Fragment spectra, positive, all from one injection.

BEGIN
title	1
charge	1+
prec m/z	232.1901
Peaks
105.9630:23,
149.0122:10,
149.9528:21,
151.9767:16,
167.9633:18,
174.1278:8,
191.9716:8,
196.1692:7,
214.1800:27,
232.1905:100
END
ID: Best ion formula, uncertain: C12H26NO3+. RT = 194 s

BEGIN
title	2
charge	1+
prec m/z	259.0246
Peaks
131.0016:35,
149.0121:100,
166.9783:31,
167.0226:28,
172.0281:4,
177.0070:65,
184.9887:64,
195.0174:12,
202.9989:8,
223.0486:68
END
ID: Likely metal adduct ion. Confidence 0.63. RT = 195 s

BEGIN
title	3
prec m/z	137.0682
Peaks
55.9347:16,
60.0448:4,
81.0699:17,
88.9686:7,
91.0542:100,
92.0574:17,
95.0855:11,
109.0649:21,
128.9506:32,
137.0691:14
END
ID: Formula: undetermined. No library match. RT = 196 s

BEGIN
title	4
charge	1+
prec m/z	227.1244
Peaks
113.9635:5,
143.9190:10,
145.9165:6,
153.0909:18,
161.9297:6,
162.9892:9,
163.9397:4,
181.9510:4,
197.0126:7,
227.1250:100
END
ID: Low-mass fragments fit 153.0909 C9H13O2+. Formula: undetermined. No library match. RT = 208 s

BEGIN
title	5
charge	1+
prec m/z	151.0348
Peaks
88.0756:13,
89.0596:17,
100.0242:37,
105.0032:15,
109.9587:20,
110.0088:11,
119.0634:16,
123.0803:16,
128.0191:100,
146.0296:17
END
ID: Probably not a sample metabolite as such: magnesium adduct ion, MgC5H7N2O2+. Confidence 0.60. RT = 208 s

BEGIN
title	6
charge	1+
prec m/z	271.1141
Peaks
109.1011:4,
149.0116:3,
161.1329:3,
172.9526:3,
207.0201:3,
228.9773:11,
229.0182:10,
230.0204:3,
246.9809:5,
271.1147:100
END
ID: Low-mass fragments fit 109.1011 C8H13+. Formula: undetermined. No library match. RT = 210 s

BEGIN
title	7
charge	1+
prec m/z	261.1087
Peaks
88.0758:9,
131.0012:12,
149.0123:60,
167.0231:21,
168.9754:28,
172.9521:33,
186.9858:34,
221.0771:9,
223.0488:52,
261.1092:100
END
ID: Best ion formula, uncertain: C13H18NaO4+. Another ion of the same compound would help confirm this. Much of the strong signal is not assigned to this ion. RT = 214 s

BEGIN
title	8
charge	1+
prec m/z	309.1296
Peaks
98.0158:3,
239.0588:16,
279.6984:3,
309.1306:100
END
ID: Ion formula C14H22NaO6+; adduct and structure open. This scan alone may not settle the call. RT = 218 s

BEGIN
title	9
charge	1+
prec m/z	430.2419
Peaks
81.0699:3,
115.0392:4,
123.1168:26 (C9H15+),
159.0657:11 (C7H11O4+),
163.8141:2,
176.0919:2,
208.9214:2,
216.1229:100 (C10H18NO4+),
242.1377:6 (C12H20NO4+),
280.0264:2
END
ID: Likely COC(=O)CCC(=O)OCCN1C(C)(C)CC(OC(=O)CCC(=O)OC)CC1(C)C (C21H35NO8, [M+H]+). Likely class: Carboxylic acids and derivatives. Confidence 0.77. RT = 220 s.
Possible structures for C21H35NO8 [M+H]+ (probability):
- COC(=O)CCC(=O)OCCN1C(C)(C)CC(OC(=O)CCC(=O)OC)CC1(C)C: 0.77
- not listed: 0.23

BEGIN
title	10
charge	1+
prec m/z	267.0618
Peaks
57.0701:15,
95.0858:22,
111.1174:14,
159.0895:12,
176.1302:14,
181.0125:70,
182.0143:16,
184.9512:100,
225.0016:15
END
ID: Best ion formula, uncertain: C11H16KO5+. Another ion of the same compound would help confirm this. RT = 225 s

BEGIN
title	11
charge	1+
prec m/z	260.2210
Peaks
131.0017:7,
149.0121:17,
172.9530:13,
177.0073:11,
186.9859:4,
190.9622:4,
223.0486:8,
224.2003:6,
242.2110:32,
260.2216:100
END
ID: Likely formula C14H29NO3 ([M+H]+, ion C14H30NO3+). RT = 231 s

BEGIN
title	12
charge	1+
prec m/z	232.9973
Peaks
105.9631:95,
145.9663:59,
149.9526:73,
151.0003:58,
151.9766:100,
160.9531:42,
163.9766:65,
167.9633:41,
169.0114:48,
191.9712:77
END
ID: Likely inorganic or metal-containing ion. Confidence 0.80. RT = 232 s

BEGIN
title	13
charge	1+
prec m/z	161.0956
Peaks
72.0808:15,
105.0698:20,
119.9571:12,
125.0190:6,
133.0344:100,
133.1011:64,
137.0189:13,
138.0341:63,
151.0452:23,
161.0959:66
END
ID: Best ion formula, uncertain: C11H13O+. Another ion of the same compound would help confirm this. RT = 237 s

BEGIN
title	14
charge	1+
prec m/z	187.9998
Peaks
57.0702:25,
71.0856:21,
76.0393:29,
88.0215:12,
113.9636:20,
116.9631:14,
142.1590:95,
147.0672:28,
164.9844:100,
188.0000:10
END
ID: Formula: undetermined. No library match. RT = 240 s

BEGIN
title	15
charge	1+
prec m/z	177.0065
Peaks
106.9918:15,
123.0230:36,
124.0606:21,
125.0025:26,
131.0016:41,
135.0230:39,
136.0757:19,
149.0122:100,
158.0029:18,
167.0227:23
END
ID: Probably not a sample metabolite as such: calcium adduct ion, CaC5H8NO2Na+. Confidence 0.93. RT = 242 s

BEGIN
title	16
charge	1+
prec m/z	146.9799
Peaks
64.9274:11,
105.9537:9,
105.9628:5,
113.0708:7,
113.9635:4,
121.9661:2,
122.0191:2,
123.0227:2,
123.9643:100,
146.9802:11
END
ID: Likely inorganic or metal-containing ion. Confidence 0.80. RT = 250 s

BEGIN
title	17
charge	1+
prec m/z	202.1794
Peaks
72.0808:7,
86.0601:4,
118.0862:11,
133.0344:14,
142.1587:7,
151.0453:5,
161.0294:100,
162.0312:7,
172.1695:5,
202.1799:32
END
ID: Likely formula C11H23NO2 ([M+H]+, ion C11H24NO2+). Much of the strong signal is not assigned to this ion. RT = 255 s

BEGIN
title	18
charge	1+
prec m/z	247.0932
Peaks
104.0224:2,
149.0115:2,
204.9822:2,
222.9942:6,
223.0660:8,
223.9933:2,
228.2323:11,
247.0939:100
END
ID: Best ion formula, uncertain: C12H16NaO4+. Another ion of the same compound would help confirm this. RT = 257 s

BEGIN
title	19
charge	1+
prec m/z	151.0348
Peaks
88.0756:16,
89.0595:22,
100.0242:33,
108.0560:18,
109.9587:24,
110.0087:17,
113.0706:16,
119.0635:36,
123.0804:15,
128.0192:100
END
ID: Probably not a sample metabolite as such: magnesium adduct ion, MgC5H7N2O2+. This scan alone may not settle the call. Confidence 0.77. RT = 258 s

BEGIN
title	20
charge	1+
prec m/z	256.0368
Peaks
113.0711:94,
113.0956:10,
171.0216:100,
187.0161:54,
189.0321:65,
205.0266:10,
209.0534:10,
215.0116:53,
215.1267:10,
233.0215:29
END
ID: Formula: undetermined. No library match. RT = 265 s

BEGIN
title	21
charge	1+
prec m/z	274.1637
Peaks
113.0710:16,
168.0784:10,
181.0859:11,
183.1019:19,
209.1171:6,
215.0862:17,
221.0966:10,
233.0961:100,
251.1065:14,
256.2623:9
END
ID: Ion formula C13H24NO5+; adduct and structure open. Another ion of the same compound would help confirm this. Much of the strong signal is not assigned to this ion. RT = 276 s

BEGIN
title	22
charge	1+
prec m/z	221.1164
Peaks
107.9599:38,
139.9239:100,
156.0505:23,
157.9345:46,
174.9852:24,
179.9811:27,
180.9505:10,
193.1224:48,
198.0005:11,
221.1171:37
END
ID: Best ion formula, uncertain: C13H17O3+. The call may need more than this one scan. Much of the strong signal is not assigned to this ion. RT = 277 s

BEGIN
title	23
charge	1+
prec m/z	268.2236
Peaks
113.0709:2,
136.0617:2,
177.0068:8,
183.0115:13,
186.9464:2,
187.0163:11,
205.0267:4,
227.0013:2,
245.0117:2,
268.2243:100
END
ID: Ion formula C14H31NNaO2+; adduct and structure open. Another ion of the same compound would help confirm this. RT = 280 s

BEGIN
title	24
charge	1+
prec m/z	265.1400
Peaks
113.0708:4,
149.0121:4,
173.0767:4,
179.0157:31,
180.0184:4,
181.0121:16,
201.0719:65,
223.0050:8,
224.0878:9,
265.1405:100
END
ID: Ion formula C13H22NaO4+; adduct and structure open. Another ion of the same compound would help confirm this. Much of the strong signal is not assigned to this ion. RT = 281 s

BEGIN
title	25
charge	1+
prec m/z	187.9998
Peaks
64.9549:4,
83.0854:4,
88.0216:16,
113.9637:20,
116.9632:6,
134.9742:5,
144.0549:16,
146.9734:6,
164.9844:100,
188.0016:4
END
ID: Likely inorganic or metal-containing ion. Confidence 0.80. RT = 287 s

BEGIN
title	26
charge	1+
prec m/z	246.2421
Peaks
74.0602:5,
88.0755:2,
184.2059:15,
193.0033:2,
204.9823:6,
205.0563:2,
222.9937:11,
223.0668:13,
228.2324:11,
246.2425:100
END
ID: Best ion formula, uncertain: C14H32NO2+. RT = 294 s

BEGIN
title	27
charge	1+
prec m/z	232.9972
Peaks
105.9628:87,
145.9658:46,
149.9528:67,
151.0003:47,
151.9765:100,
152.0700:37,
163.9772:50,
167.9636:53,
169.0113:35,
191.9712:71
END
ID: Likely inorganic or metal-containing ion. Confidence 0.80. RT = 295 s

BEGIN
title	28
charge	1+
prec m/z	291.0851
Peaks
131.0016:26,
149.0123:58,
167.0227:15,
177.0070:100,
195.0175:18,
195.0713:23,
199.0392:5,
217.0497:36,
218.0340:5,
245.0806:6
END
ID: Likely metal adduct ion. Confidence 0.55. RT = 295 s

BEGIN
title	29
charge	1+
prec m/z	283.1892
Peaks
84.9598:6,
135.0803:6 (C9H11O+),
135.1164:7 (C10H15+),
147.1166:9 (C11H15+),
163.1479:8 (C12H19+),
173.1321:13 (C13H17+),
191.1428:100 (C13H19O+ (loss of C3H8O3)),
209.1539:10 (C13H21O2+ (loss of C3H6O2)),
217.0491:7,
218.0516:10
END
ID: Likely formula C16H26O4 ([M+H]+, ion C16H27O4+). Confidence 0.87. RT = 295 s

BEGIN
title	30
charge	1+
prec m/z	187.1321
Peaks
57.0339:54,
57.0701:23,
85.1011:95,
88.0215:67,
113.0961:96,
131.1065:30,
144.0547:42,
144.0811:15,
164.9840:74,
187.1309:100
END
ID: Low-mass fragments fit 131.1065 C7H15O2+, 113.0961 C7H13O+, 85.1011 C6H13+, 57.0701 C4H9+, 57.0339 C3H5O+. Formula: undetermined. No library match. RT = 296 s

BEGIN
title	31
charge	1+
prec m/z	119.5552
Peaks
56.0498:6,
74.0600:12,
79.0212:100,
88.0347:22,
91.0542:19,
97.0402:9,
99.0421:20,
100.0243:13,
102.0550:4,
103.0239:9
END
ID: Formula: undetermined. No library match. RT = 296 s

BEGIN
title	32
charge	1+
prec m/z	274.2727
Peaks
62.0602:2 (C2H8NO+),
74.0599:18 (C3H8NO+),
83.0853:3 (C6H11+),
113.0708:4,
161.0291:7,
228.2314:13 (C14H30NO+ (loss of C2H6O)),
246.2422:10 (C14H32NO2+ (loss of C2H4)),
256.2267:28,
256.2631:47 (C16H34NO+ (loss of H2O)),
274.2735:100 (C16H36NO2+ (precursor))
END
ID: Best ion formula, uncertain: C16H36NO2+. Confidence 0.68. RT = 299 s

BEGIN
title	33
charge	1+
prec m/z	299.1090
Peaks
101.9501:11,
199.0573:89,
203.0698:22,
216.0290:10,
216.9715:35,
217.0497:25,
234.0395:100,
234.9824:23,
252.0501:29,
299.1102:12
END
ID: Formula: undetermined. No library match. RT = 300 s

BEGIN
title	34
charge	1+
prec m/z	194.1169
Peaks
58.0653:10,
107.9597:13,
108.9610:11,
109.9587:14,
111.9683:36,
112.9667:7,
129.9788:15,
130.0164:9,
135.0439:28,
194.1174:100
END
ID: Likely formula C11H16NO2 ([M]+, ion C11H16NO2+). RT = 305 s

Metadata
Source given for the study: Mammalia
Mass spectrometer: Q Exactive
Method: LC-MS/MS, Q Exactive, DDA
Dataset: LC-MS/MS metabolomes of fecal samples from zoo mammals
